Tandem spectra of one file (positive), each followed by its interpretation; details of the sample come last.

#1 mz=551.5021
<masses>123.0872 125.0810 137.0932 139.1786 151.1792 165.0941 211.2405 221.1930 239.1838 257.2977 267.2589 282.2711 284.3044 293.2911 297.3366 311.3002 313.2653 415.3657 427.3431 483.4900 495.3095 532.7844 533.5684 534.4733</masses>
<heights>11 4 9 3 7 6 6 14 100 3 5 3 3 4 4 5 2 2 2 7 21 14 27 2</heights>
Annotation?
The ion is C35H67O4+. This scan alone may not settle the call. Eluted at 1410 s.

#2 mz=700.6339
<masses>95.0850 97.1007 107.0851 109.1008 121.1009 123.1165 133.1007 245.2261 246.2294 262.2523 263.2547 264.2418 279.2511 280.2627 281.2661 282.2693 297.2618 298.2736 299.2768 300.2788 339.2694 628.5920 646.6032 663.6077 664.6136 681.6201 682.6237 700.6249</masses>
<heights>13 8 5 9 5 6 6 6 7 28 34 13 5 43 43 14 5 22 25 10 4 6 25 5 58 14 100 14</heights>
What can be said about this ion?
Best ion formula, uncertain: C42H84NO6+. What was isolated is the M+2 isotope of that ion. Eluted at 1416 s.

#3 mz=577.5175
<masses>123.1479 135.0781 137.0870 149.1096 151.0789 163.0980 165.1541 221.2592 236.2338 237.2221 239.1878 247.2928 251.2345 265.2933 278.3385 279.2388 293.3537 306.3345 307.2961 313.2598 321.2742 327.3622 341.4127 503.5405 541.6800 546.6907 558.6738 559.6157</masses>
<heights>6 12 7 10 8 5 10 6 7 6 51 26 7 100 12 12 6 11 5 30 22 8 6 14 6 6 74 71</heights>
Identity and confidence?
The ion is C37H69O4+. This scan alone may not settle the call. Some main peaks are unassigned, so the spectrum may be mixed. Eluted at 1415 s.

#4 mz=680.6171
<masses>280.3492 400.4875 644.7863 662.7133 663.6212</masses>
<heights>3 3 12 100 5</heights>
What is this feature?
Best ion formula, uncertain: C42H82NO5+. This scan alone may not settle the call. Some main peaks are unassigned, so the spectrum may be mixed. Eluted at 1414 s.

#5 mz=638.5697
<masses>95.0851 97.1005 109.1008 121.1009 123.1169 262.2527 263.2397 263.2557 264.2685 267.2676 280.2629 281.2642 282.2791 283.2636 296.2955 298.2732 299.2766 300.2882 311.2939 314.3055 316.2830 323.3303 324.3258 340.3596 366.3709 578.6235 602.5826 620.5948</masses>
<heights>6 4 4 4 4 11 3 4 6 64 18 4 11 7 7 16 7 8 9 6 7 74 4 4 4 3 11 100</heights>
<annotation>"C7H11+" "C7H13+" "" "" "" "C18H32N+" "" "" "C18H34N+" "C18H35O+" "C18H34NO+" "" "C18H36NO+" "C18H35O2+" "" "C18H36NO2+" "" "C18H38NO2+" "C20H39O2+" "C19H40NO2+" "C18H38NO3+" "C22H43O+" "" "" "" "" "" ""</annotation>
What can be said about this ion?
Best ion formula, uncertain: C39H76NO5+. Eluted at 1418 s.

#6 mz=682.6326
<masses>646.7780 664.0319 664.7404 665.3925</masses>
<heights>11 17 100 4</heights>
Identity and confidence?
Best ion formula, uncertain: C42H84NO5+. Some main peaks are unassigned, so the spectrum may be mixed. Eluted at 1414 s.

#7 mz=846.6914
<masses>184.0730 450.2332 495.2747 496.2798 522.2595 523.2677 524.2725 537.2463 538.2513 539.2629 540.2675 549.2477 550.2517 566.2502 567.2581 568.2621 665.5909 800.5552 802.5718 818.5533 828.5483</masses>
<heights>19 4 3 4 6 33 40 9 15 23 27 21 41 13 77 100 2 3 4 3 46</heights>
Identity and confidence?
Best ion formula, uncertain: C48H94NO10+. What was isolated is the M+2 isotope of that ion. Eluted at 1419 s.

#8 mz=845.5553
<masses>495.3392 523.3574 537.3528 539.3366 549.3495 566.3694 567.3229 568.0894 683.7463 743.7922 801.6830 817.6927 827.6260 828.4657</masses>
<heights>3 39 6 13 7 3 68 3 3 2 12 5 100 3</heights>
<annotation>"" "C37H47O2+" "" "C34H43N4O2+" "C42H45+" "" "" "" "" "" "" "" "" ""</annotation>
Best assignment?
Best ion formula, uncertain: C53H73N4O5+. Likely class: Tetrapyrroles and derivatives. This scan alone may not settle the call. Eluted at 1411 s.

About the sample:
Source given for the study: soil microbial community
Acquired on: LTQ Orbitrap Velos Pro
Study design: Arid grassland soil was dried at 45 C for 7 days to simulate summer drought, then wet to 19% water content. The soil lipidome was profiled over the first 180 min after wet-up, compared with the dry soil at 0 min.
Sample metadata: material: arid grassland soil; time: 10 min after wet-up; method: LC-MS/MS positive mode, reversed-phase lipidomics; treatment: rewetting with water to 19% gravimetric water
Dataset: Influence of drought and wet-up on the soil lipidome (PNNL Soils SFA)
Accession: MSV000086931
